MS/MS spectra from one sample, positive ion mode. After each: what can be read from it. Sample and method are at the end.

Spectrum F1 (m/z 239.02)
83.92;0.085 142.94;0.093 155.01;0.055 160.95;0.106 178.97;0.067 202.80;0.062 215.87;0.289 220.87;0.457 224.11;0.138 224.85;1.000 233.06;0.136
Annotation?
Reads as inorganic or metal-containing ion. RT 100 s.

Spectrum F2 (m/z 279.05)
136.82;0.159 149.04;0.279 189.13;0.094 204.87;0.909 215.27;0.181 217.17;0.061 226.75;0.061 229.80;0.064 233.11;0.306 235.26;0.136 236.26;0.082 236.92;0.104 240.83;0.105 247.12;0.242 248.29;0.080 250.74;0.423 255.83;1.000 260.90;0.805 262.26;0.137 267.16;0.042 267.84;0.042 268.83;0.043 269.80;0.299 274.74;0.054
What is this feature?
Reads as inorganic or metal-containing ion. RT 122 s.

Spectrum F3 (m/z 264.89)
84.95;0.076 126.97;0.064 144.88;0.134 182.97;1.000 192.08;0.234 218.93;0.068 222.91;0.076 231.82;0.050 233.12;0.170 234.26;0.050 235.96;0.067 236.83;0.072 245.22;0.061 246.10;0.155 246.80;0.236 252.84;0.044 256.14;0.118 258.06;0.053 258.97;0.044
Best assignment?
Reads as inorganic or metal-containing ion. RT 84 s.

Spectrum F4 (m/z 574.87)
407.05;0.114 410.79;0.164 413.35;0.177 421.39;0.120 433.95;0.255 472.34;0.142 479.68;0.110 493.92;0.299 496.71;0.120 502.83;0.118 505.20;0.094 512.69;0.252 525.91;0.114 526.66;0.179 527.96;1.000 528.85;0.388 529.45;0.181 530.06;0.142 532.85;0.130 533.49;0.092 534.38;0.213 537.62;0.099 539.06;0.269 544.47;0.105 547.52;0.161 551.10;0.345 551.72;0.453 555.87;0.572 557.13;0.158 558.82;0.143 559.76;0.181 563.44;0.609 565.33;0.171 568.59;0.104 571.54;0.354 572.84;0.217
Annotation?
Reads as inorganic or metal-containing ion. RT 106 s.

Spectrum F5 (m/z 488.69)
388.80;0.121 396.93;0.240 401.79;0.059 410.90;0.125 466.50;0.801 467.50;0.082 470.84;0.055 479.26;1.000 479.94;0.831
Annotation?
Reads as inorganic or metal-containing ion. RT 942 s.

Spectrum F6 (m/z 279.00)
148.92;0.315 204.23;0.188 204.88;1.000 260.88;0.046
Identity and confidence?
Reads as inorganic or metal-containing ion. RT 501 s.

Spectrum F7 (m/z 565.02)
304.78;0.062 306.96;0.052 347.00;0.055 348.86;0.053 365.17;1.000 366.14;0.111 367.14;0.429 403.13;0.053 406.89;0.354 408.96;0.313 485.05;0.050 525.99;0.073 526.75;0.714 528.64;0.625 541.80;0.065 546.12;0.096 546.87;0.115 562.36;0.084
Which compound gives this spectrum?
Reads as inorganic or metal-containing ion. RT 103 s.

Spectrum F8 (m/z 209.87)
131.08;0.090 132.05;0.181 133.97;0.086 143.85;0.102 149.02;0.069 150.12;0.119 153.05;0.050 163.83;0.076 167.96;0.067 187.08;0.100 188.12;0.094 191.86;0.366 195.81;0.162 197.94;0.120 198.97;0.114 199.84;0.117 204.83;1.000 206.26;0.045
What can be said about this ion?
Reads as inorganic or metal-containing ion. RT 98 s.

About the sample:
Source: Hyalidium penicilliforme
Mass spectrometer: LTQ Advantage Max spectrometer
Method: LTQ Advantage Max
Title: Cyanobacteria, Hyalidium penicilliforme
Accession: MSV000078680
